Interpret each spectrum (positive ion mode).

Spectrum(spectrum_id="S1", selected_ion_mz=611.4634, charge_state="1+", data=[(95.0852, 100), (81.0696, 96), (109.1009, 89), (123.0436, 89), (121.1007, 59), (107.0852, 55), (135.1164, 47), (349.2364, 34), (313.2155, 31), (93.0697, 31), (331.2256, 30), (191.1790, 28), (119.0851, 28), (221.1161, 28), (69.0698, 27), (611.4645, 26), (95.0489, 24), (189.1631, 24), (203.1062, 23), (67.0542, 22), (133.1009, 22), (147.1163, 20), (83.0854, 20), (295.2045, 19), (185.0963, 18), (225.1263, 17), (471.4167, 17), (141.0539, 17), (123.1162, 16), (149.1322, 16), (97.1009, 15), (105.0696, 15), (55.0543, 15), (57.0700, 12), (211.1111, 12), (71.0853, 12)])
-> Best ion formula, uncertain: C39H63O5+. Another ion of the same compound would help confirm this. (p = 0.76). Eluted at 9.9 min.
Peak formulas, by exact mass: 55.0543 C4H7+; 57.0700 C4H9+; 67.0542 C5H7+; 69.0698 C5H9+; 71.0853 C5H11+; 81.0696 C6H9+; 83.0854 C6H11+; 93.0697 C7H9+; 95.0489 C6H7O+; 95.0852 C7H11+; 97.1009 C7H13+; 105.0696 C8H9+; 107.0852 C8H11+; 109.1009 C8H13+; 119.0851 C9H11+; 121.1007 C9H13+; 123.0436 C7H7O2+; 123.1162 C9H15+; 133.1009 C10H13+; 135.1164 C10H15+; 141.0539 C7H9O3+; 147.1163 C11H15+; 149.1322 C11H17+; 185.0963 C13H13O+; 189.1631 C14H21+; 191.1790 C14H23+; 203.1062 C13H15O2+; 211.1111 C15H15O+; 221.1161 C13H17O3+; 225.1263 C16H17O+; 295.2045 C21H27O+; 313.2155 C21H29O2+; 331.2256 C21H31O3+; 349.2364 C21H33O4+; 471.4167 C32H55O2+; 611.4645 C39H63O5+ (precursor)

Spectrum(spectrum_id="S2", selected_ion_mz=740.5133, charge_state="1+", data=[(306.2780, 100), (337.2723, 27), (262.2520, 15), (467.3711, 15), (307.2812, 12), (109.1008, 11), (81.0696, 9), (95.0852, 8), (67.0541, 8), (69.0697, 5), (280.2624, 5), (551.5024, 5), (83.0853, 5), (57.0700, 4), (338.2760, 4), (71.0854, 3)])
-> Fragments with one fitting formula: 109.1008 C8H13+, 95.0852 C7H11+, 81.0696 C6H9+, 67.0541 C5H7+. Eluted at 9.9 min.

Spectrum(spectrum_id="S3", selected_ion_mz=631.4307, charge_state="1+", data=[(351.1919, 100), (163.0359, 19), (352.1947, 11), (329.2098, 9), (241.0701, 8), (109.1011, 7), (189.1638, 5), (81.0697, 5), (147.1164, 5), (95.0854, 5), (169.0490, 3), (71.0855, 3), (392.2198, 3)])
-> Best ion formula, uncertain: C39H60NaO5+. This scan alone may not settle the call. (p = 0.72). Eluted at 9.8 min.
Peak formulas, by exact mass: 81.0697 C6H9+; 95.0854 C7H11+; 109.1011 C8H13+; 147.1164 C11H15+; 163.0359 C7H8NaO3+; 189.1638 C14H21+; 329.2098 C21H29O3+; 351.1919 C21H28NaO3+

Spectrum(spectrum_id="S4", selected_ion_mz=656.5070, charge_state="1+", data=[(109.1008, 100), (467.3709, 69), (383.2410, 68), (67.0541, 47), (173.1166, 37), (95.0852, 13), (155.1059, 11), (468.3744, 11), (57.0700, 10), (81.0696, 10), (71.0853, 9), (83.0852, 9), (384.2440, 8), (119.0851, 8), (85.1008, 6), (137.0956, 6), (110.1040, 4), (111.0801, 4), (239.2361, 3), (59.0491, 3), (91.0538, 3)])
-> C37H70NO8+; most likely C37H66O8 as [M+NH4]+. No structure assigned. Likely class: Glycerolipids. (p = 0.93). Eluted at 9.9 min.
Peak formulas, by exact mass: 57.0700 C4H9+; 67.0541 C5H7+; 71.0853 C5H11+; 81.0696 C6H9+; 83.0852 C6H11+; 85.1008 C6H13+; 95.0852 C7H11+; 109.1008 C8H13+; 119.0851 C9H11+; 137.0956 C9H13O+; 155.1059 C9H15O2+; 173.1166 C9H17O3+; 383.2410 C21H35O6+; 467.3709 C28H51O5+

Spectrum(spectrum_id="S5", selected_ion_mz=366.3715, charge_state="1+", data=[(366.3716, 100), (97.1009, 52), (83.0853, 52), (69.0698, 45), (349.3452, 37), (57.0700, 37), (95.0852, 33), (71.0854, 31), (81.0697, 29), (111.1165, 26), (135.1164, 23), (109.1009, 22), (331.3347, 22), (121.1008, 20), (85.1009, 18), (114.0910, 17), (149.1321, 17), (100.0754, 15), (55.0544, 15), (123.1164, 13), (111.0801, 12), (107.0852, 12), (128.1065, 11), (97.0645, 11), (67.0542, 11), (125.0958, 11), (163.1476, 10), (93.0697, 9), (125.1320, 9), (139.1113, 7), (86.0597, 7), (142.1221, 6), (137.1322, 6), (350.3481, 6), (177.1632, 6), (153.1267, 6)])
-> C24H48NO+; most likely C24H47NO as [M+H]+. No structure assigned. Likely class: Fatty Acyls. (p = 0.95). Eluted at 9.8 min.
Peak formulas, by exact mass: 55.0544 C4H7+; 57.0700 C4H9+; 67.0542 C5H7+; 69.0698 C5H9+; 71.0854 C5H11+; 81.0697 C6H9+; 83.0853 C6H11+; 85.1009 C6H13+; 86.0597 C4H8NO+; 93.0697 C7H9+; 95.0852 C7H11+; 97.0645 C6H9O+; 97.1009 C7H13+; 100.0754 C5H10NO+; 107.0852 C8H11+; 109.1009 C8H13+; 111.0801 C7H11O+; 111.1165 C8H15+; 114.0910 C6H12NO+; 121.1008 C9H13+; 123.1164 C9H15+; 125.0958 C8H13O+; 125.1320 C9H17+; 128.1065 C7H14NO+; 135.1164 C10H15+; 137.1322 C10H17+; 139.1113 C9H15O+; 142.1221 C8H16NO+; 149.1321 C11H17+; 153.1267 C10H17O+; 163.1476 C12H19+; 177.1632 C13H21+; 331.3347 C24H43+; 349.3452 C24H45O+; 366.3716 C24H48NO+ (precursor)

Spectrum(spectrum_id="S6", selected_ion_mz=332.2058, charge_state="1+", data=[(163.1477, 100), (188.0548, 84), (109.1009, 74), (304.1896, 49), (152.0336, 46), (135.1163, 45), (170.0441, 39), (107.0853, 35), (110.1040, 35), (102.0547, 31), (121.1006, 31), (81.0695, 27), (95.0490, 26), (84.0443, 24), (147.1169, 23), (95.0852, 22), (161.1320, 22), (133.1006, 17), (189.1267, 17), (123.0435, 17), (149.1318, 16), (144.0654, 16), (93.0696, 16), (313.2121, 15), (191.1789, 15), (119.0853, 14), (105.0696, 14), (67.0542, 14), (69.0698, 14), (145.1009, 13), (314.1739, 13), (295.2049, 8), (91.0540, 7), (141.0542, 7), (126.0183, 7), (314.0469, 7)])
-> Best ion formula, uncertain: C16H30NO6+. This scan alone may not settle the call. (p = 0.79). Eluted at 9.7 min.
Peak formulas, by exact mass: 67.0542 C5H7+; 69.0698 C5H9+; 81.0695 C6H9+; 91.0540 C7H7+; 93.0696 C7H9+; 95.0490 C6H7O+; 95.0852 C7H11+; 105.0696 C8H9+; 107.0853 C8H11+; 109.1009 C8H13+; 119.0853 C9H11+; 121.1006 C9H13+; 123.0435 C7H7O2+; 133.1006 C10H13+; 135.1163 C10H15+; 141.0542 C7H9O3+; 145.1009 C11H13+; 147.1169 C11H15+; 149.1318 C11H17+; 152.0336 C7H6NO3+; 161.1320 C12H17+; 163.1477 C12H19+; 170.0441 C7H8NO4+; 188.0548 C7H10NO5+; 189.1267 C13H17O+; 191.1789 C14H23+

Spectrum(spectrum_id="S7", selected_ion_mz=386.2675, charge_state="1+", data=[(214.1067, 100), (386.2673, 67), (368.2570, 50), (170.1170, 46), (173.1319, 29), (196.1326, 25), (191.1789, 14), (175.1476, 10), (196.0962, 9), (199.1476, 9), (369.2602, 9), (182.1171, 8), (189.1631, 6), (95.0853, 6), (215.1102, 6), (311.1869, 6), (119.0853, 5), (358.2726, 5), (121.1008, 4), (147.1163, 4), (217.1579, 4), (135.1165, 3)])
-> C24H36NO3+; most likely C24H35NO3 as [M+H]+. No structure assigned. (p = 0.92). Eluted at 9.8 min.
Peak formulas, by exact mass: 95.0853 C7H11+; 119.0853 C9H11+; 170.1170 C9H16NO2+; 173.1319 C13H17+; 175.1476 C13H19+; 182.1171 C10H16NO2+; 189.1631 C14H21+; 191.1789 C14H23+; 196.0962 C10H14NO3+; 196.1326 C11H18NO2+; 199.1476 C15H19+; 358.2726 C23H36NO2+; 368.2570 C24H34NO2+; 386.2673 C24H36NO3+ (precursor)

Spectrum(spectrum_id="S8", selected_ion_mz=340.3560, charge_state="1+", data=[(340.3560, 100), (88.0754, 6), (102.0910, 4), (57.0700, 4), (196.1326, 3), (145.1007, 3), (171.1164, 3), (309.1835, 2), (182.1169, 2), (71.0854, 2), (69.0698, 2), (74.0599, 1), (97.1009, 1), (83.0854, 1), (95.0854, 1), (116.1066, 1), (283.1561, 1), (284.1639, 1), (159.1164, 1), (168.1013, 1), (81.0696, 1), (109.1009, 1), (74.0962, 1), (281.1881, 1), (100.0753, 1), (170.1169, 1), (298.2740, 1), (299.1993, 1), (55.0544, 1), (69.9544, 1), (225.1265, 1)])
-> [M+H]+ of C22H45NO; a weak lead is Docosanamide, CCCCCCCCCCCCCCCCCCCCCC(N)=O or something close to it. (p = 0.51). Eluted at 9.8 min.
Peak formulas, by exact mass: 55.0544 C4H7+; 57.0700 C4H9+; 69.0698 C5H9+; 71.0854 C5H11+; 74.0599 C3H8NO+; 74.0962 C4H12N+; 81.0696 C6H9+; 83.0854 C6H11+; 88.0754 C4H10NO+; 95.0854 C7H11+; 97.1009 C7H13+; 100.0753 C5H10NO+; 102.0910 C5H12NO+; 109.1009 C8H13+; 116.1066 C6H14NO+; 340.3560 C22H46NO+ (precursor)
Candidates for C22H45NO [M+H]+, with the chance of each: Docosanamide, CCCCCCCCCCCCCCCCCCCCCC(N)=O (39%); none of these (61%)

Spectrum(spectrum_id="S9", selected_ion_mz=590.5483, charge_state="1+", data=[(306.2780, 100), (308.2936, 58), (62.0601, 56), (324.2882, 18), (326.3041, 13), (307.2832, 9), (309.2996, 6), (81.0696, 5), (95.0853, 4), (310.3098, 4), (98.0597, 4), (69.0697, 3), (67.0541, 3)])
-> C38H72NO3+; most likely C38H71NO3 as [M+H]+. No structure assigned. (p = 0.85). Eluted at 9.9 min.
Peak formulas, by exact mass: 62.0601 C2H8NO+; 81.0696 C6H9+; 95.0853 C7H11+; 306.2780 C20H36NO+; 308.2936 C20H38NO+; 310.3098 C20H40NO+; 324.2882 C20H38NO2+; 326.3041 C20H40NO2+

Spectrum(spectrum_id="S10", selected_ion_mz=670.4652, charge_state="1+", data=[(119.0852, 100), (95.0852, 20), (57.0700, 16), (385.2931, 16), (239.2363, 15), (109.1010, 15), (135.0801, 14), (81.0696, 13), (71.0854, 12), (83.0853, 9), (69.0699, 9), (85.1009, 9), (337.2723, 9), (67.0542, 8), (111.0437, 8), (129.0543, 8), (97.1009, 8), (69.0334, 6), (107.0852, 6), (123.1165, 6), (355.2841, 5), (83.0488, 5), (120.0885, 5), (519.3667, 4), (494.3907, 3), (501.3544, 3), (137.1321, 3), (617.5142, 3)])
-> C40H64NO7+; most likely C40H60O7 as [M+NH4]+. No structure assigned. (p = 0.79). Eluted at 9.8 min.
Peak formulas, by exact mass: 57.0700 C4H9+; 67.0542 C5H7+; 69.0334 C4H5O+; 69.0699 C5H9+; 71.0854 C5H11+; 81.0696 C6H9+; 83.0488 C5H7O+; 83.0853 C6H11+; 85.1009 C6H13+; 95.0852 C7H11+; 97.1009 C7H13+; 107.0852 C8H11+; 109.1010 C8H13+; 111.0437 C6H7O2+; 119.0852 C9H11+; 123.1165 C9H15+; 129.0543 C6H9O3+; 135.0801 C9H11O+; 239.2363 C16H31O+; 337.2723 C21H37O3+; 355.2841 C21H39O4+; 385.2931 C22H41O5+; 519.3667 C31H51O6+

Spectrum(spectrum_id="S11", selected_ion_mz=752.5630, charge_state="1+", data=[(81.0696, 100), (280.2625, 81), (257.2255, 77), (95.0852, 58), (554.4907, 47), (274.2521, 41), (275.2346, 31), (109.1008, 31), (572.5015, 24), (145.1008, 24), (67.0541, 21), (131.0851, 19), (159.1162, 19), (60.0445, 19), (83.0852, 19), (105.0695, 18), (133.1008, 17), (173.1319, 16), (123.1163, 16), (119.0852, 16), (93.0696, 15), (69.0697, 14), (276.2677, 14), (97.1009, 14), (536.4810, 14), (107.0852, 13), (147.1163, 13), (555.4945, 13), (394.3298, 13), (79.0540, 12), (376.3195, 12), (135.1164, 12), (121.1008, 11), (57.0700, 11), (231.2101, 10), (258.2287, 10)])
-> Likely the lipid HexCer 37:4;O3 (C43H77NO9, [M+H]+). (p = 0.73). Eluted at 9.8 min.
Peak formulas, by exact mass: 57.0700 C4H9+; 60.0445 C2H6NO+; 67.0541 C5H7+; 69.0697 C5H9+; 79.0540 C6H7+; 81.0696 C6H9+; 83.0852 C6H11+; 93.0696 C7H9+; 95.0852 C7H11+; 97.1009 C7H13+; 105.0695 C8H9+; 107.0852 C8H11+; 109.1008 C8H13+; 119.0852 C9H11+; 121.1008 C9H13+; 123.1163 C9H15+; 131.0851 C10H11+; 133.1008 C10H13+; 135.1164 C10H15+; 145.1008 C11H13+; 147.1163 C11H15+; 159.1162 C12H15+; 173.1319 C13H17+; 231.2101 C17H27+; 257.2255 C19H29+; 274.2521 C19H32N+; 276.2677 C19H34N+; 280.2625 C18H34NO+; 376.3195 C24H42NO2+; 394.3298 C24H44NO3+; 554.4907 C37H64NO2+; 572.5015 C37H66NO3+

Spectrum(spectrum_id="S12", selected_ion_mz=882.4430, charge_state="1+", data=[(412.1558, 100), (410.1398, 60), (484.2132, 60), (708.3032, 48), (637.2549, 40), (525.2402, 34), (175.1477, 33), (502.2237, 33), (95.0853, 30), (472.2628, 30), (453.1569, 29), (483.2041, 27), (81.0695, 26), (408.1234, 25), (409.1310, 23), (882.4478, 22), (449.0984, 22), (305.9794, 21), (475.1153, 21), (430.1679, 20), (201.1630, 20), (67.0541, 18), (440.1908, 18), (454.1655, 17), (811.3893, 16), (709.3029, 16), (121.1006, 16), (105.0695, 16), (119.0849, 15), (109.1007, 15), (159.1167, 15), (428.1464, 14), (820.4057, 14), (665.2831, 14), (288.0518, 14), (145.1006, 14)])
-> Fragments with one fitting formula: 159.1167 C12H15+, 145.1006 C11H13+, 121.1006 C9H13+, 119.0849 C9H11+, 109.1007 C8H13+, 105.0695 C8H9+, 95.0853 C7H11+, 81.0695 C6H9+, 67.0541 C5H7+. Eluted at 9.8 min.

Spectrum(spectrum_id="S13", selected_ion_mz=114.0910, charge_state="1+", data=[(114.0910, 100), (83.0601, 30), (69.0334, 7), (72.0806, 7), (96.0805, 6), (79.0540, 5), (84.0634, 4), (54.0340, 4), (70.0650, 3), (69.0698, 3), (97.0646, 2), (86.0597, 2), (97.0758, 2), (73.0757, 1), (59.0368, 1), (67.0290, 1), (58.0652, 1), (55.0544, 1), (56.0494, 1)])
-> C6H12NO+; most likely C6H11NO as [M+H]+. No structure assigned. (p = 0.80). Eluted at 9.8 min.
Peak formulas, by exact mass: 54.0340 C3H4N+; 55.0544 C4H7+; 58.0652 C3H8N+; 69.0334 C4H5O+; 69.0698 C5H9+; 70.0650 C4H8N+; 72.0806 C4H10N+; 79.0540 C6H7+; 86.0597 C4H8NO+; 96.0805 C6H10N+; 97.0646 C6H9O+; 114.0910 C6H12NO+ (precursor)
Candidates for C6H11NO [M+H]+, with the chance of each: Caprolactam, OC1=NCCCCC1 (41%); 3-iminohexan-2-one, CCCC(=N)C(C)=O (4%); none of these (55%)

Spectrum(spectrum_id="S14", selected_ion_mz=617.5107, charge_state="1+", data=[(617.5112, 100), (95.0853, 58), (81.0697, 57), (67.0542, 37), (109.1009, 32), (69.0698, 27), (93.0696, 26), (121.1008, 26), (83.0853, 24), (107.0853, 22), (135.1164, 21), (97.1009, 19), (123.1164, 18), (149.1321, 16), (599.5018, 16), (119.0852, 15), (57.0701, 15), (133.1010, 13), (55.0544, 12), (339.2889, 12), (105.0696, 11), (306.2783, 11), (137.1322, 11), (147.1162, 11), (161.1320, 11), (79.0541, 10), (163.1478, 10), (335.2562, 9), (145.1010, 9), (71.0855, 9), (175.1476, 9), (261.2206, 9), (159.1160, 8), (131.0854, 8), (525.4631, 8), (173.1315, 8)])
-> Best ion formula, uncertain: C39H69O5+. (p = 0.70). Eluted at 9.8 min.
Peak formulas, by exact mass: 55.0544 C4H7+; 57.0701 C4H9+; 67.0542 C5H7+; 69.0698 C5H9+; 71.0855 C5H11+; 79.0541 C6H7+; 81.0697 C6H9+; 83.0853 C6H11+; 93.0696 C7H9+; 95.0853 C7H11+; 97.1009 C7H13+; 105.0696 C8H9+; 107.0853 C8H11+; 109.1009 C8H13+; 119.0852 C9H11+; 121.1008 C9H13+; 123.1164 C9H15+; 131.0854 C10H11+; 133.1010 C10H13+; 135.1164 C10H15+; 137.1322 C10H17+; 145.1010 C11H13+; 147.1162 C11H15+; 149.1321 C11H17+; 159.1160 C12H15+; 161.1320 C12H17+; 163.1478 C12H19+; 173.1315 C13H17+; 175.1476 C13H19+; 261.2206 C18H29O+; 335.2562 C21H35O3+; 339.2889 C21H39O3+; 599.5018 C39H67O4+; 617.5112 C39H69O5+ (precursor)

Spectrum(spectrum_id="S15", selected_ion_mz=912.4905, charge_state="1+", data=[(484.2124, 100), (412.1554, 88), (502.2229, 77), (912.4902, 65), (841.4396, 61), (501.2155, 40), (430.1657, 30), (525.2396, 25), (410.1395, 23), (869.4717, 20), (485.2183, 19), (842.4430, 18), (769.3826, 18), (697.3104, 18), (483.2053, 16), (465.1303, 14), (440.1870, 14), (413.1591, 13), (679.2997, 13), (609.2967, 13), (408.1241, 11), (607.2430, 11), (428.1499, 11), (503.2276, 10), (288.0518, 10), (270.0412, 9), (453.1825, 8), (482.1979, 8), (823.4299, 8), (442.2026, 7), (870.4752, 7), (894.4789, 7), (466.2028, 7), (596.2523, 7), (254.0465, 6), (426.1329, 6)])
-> Best ion formula, uncertain: C46H74NO17+. Another ion of the same compound would help confirm this. (p = 0.59). Eluted at 9.9 min.
Peak formulas, by exact mass: 408.1241 C16H24O12+•; 410.1395 C16H26O12+•; 426.1329 C26H20NO5+; 483.2053 C20H35O13+; 501.2155 C20H37O14+; 525.2396 C22H39NO13+•; 596.2523 C25H42NO15+; 869.4717 C44H71NO16+•; 894.4789 C46H72NO16+; 912.4902 C46H74NO17+ (precursor)

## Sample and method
Species: Alternaria
Acquired on: Q Exactive
Preparation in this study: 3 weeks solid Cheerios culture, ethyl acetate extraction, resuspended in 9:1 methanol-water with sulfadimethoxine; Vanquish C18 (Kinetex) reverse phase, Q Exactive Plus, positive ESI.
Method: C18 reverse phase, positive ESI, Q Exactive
Time: 3 weeks
Material: fungal culture extract
Extract: ethyl acetate
Data set: Chemical and Genetic Fungal Diversity
